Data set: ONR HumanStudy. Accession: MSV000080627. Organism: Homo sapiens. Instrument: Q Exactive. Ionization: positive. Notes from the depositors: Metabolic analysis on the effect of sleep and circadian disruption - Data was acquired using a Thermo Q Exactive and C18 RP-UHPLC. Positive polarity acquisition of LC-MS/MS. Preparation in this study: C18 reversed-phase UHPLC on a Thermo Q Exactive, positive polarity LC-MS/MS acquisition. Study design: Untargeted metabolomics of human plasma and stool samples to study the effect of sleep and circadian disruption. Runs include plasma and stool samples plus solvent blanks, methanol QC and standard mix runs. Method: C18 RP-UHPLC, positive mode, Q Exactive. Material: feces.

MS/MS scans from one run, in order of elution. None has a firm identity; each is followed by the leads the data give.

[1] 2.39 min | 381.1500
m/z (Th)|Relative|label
381.150|10|precursor
365.194|5|
250.115|17|
249.112|100|C14H17O4+
234.120|17|
233.117|80|C14H17O3+
208.069|10|
207.065|8|C11H11O4+
205.086|8|C12H13O3+
202.094|6|
201.091|38|C13H13O2+
192.078|10|
189.091|5|C12H13O2+
187.075|11|C12H11O2+
182.053|8|
181.050|11|C9H9O4+
173.096|17|C12H13O+
173.060|8|C11H9O2+
167.070|7|C9H11O3+
159.081|10|C11H11O+
145.101|5|C11H13+
145.065|13|C10H9O+
115.039|9|C5H7O3+
97.029|5|C5H5O2+
73.029|61|C3H5O2+
69.034|6|C4H5O+
61.029|7|C2H5O2+
57.034|19|C3H5O+
-> Tentative composition C19H25O8+. Another ion of the same compound would help confirm this. (p = 0.60)

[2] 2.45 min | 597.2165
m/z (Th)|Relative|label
418.158|11|
417.154|43|C22H25O8+
399.143|10|C22H23O7+
387.143|10|C21H23O7+
267.156|4|
263.091|27|C14H15O5+
251.090|5|C13H15O5+
245.080|4|C14H13O4+
235.098|4|
234.084|13|
233.080|84|C13H13O4+
221.081|9|C12H13O4+
219.101|9|C13H15O3+
218.057|4|
205.086|6|C12H13O3+
201.055|5|C12H9O3+
195.065|5|C10H11O4+
191.070|7|C11H11O3+
187.075|12|C12H11O2+
182.053|10|
181.049|100|C9H9O4+
175.075|4|C11H11O2+
173.059|5|C11H9O2+
168.074|7|
167.070|63|C9H11O3+
159.080|5|C11H11O+
127.039|13|C6H7O3+
107.049|10|C7H7O+
-> Tentatively COc1cc(C(=O)C2COC(c3cc(OC)c(OC4OC(CO)C(O)C(O)C4O)c(OC)c3)C2CO)cc(OC)c1O or a related isomer (C28H36O14, [M+H]+). Class: Lignan glycosides. (p = 0.51)

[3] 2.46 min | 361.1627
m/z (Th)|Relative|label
309.169|13|
291.163|7|
285.111|11|C17H17O4+ (loss of C3H8O2)
257.117|7|C16H17O3+
207.102|7|C12H15O3+
189.091|31|C12H13O2+
182.053|12|
181.086|41|C10H13O3+
181.050|100|C9H9O4+
167.070|37|C9H11O3+
165.091|8|C10H13O2+
163.075|13|C10H11O2+
161.060|13|C10H9O2+
155.070|8|C8H11O3+
151.075|14|C9H11O2+
143.107|8|C8H15O2+
137.060|11|C8H9O2+
125.096|9|
125.060|9|C7H9O2+
123.081|7|
121.065|8|C8H9O+
109.065|8|C7H9O+
107.086|7|C8H11+
107.049|7|C7H7O+
99.044|10|C5H7O2+
95.085|9|C7H11+
95.049|8|C6H7O+
93.070|7|C7H9+
-> Likely formula C20H24O6 ([M+H]+, ion C20H25O6+). (p = 0.78)
